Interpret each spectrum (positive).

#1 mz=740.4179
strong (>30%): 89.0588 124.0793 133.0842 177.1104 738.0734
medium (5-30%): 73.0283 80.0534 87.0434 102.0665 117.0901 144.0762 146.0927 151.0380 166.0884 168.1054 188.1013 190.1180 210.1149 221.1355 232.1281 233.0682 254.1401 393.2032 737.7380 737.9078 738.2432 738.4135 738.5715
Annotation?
Low-mass fragments fit 146.0927 C5H12N3O2+, 102.0665 C3H8N3O+, 73.0283 C3H5O2+. Formula: undetermined. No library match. RT 3.3 min.

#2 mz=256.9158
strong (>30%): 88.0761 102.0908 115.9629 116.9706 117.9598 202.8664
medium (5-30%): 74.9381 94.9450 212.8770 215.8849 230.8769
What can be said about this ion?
Likely inorganic or metal-containing ion. RT 6.2 min.

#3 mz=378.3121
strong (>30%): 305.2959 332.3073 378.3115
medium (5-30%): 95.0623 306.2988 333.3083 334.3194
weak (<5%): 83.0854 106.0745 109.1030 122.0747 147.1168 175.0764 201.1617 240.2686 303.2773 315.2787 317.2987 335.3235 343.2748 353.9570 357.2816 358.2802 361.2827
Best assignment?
Neutral losses: CH2O2 to 332.3073. Ranked ion formulas (unconfirmed): C22H40N3O2+ (42% of fragment height). Top candidate: [M+H]+ of C22H39N3O2. Assuming C22H40N3O2+: fragments: 332.3073 C21H38N3+, 305.2959 C20H37N2+, 147.1168 C11H15+. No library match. RT 3.9 min.

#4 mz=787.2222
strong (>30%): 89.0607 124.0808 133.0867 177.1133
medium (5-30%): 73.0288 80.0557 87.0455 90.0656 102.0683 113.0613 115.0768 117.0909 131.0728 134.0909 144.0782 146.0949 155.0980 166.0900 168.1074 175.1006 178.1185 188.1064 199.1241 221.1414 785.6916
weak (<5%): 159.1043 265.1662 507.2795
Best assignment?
Low-mass fragments fit 133.0867 C6H13O3+, 117.0909 C6H13O2+, 73.0288 C3H5O2+. Commonly read as 133.0867 (polyethylene glycol unit), though other structures fit. Formula: undetermined. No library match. RT 3.2 min.

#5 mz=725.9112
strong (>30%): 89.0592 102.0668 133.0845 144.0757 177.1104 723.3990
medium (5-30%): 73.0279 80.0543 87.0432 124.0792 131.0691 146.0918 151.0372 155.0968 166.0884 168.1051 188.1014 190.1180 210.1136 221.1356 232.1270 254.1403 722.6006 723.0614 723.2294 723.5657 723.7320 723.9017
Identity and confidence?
Low-mass fragments fit 102.0668 C3H8N3O+. Formula: undetermined. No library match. RT 3.3 min.

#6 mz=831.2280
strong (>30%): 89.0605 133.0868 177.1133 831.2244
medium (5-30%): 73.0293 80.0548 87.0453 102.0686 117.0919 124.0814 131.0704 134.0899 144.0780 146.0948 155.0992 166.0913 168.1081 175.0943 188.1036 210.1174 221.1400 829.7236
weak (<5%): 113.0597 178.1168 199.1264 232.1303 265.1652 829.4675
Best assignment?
Low-mass fragments fit 131.0704 C6H11O3+, 113.0597 C6H9O2+, 89.0605 C4H9O2+. Commonly read as 89.0605 (polyethylene glycol unit), though other structures fit. Formula: undetermined. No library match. RT 3.2 min.

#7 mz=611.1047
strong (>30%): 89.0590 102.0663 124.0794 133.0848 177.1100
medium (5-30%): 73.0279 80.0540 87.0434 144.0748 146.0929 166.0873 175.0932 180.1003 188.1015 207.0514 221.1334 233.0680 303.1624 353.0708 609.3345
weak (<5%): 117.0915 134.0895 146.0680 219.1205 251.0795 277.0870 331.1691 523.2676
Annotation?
Low-mass fragments fit 146.0929 C5H12N3O2+, 102.0663 C3H8N3O+. Formula: undetermined. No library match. RT 3.1 min.

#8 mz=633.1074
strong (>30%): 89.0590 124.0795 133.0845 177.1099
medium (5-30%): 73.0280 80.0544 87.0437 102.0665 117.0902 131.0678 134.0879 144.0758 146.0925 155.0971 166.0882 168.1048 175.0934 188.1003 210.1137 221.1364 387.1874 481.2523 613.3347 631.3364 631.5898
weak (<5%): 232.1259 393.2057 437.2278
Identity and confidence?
Low-mass fragments fit 146.0925 C5H12N3O2+, 102.0665 C3H8N3O+, 87.0437 C4H7O2+, 73.0280 C3H5O2+. Formula: undetermined. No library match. RT 3.1 min.

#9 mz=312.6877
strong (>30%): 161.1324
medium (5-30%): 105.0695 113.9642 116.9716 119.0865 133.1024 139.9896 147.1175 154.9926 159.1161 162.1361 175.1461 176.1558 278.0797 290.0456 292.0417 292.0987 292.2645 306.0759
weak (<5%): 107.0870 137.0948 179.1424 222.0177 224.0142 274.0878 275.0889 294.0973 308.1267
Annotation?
Low-mass fragments fit 105.0695 C8H9+. Formula: undetermined. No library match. RT 5.6 min.

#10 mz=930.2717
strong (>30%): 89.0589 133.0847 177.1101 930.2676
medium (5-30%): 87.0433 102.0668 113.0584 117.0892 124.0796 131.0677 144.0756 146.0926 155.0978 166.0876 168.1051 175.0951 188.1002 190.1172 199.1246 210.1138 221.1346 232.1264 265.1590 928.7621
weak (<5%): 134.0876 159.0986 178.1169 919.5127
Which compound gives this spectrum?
Low-mass fragments fit 146.0926 C5H12N3O2+, 102.0668 C3H8N3O+. Formula: undetermined. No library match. RT 3.3 min.

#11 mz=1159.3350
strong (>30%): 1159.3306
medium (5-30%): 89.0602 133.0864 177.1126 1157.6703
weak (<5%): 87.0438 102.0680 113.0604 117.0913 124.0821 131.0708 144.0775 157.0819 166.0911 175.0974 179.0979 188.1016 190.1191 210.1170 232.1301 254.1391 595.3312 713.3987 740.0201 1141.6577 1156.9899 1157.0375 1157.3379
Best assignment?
Low-mass fragments fit 144.0775 C5H10N3O2+, 133.0864 C6H13O3+, 131.0708 C6H11O3+, 117.0913 C6H13O2+, 113.0604 C6H9O2+, 89.0602 C4H9O2+, 87.0438 C4H7O2+. Commonly read as 133.0864 (polyethylene glycol unit), 89.0602 (polyethylene glycol unit), though other structures fit. Formula: undetermined. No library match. RT 3.2 min.

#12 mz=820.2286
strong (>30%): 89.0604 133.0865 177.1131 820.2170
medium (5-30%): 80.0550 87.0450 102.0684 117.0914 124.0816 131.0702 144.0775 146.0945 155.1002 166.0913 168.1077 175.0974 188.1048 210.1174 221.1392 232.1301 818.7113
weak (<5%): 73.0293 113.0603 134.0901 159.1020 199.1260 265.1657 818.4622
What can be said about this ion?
Low-mass fragments fit 144.0775 C5H10N3O2+, 133.0865 C6H13O3+, 131.0702 C6H11O3+, 117.0914 C6H13O2+, 89.0604 C4H9O2+. Commonly read as 133.0865 (polyethylene glycol unit), 89.0604 (polyethylene glycol unit), though other structures fit. Formula: undetermined. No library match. RT 3.2 min.

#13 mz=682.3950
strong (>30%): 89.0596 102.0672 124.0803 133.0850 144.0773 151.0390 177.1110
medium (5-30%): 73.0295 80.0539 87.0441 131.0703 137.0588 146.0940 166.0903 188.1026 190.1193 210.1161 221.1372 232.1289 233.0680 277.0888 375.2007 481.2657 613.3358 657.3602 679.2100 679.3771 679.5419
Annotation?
Low-mass fragments fit 144.0773 C5H10N3O2+, 131.0703 C6H11O3+, 89.0596 C4H9O2+, 87.0441 C4H7O2+. Commonly read as 89.0596 (polyethylene glycol unit), though other structures fit. Formula: undetermined. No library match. RT 3.4 min.

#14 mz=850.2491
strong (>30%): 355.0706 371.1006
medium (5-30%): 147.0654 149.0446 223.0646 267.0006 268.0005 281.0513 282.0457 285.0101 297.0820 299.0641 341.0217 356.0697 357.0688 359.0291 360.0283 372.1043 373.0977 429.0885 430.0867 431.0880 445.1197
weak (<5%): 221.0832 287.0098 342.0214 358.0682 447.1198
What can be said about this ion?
Low-mass fragments fit 149.0446 C5H9O5+, 147.0654 C6H11O4+. Formula: undetermined. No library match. RT 9.2 min.

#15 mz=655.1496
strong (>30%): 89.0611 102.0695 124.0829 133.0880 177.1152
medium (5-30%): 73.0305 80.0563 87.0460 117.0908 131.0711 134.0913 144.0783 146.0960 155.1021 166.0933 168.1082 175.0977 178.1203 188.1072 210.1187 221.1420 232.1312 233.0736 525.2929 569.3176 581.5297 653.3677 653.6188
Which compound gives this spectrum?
Low-mass fragments fit 131.0711 C6H11O3+, 117.0908 C6H13O2+. Formula: undetermined. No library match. RT 3.1 min.

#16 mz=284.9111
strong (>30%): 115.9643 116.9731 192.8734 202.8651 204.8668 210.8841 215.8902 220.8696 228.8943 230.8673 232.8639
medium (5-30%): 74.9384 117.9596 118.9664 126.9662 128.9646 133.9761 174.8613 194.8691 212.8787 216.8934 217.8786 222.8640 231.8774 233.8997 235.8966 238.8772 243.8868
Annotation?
Likely inorganic or metal-containing ion. RT 9.7 min.

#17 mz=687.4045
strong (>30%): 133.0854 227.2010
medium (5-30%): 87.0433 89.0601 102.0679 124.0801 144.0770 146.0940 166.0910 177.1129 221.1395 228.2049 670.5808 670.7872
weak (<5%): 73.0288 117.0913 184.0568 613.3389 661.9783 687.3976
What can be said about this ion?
Low-mass fragments fit 144.0770 C5H10N3O2+, 89.0601 C4H9O2+. Commonly read as 89.0601 (polyethylene glycol unit), though other structures fit. Formula: undetermined. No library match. RT 5.0 min.

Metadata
Run details: blank or medium control
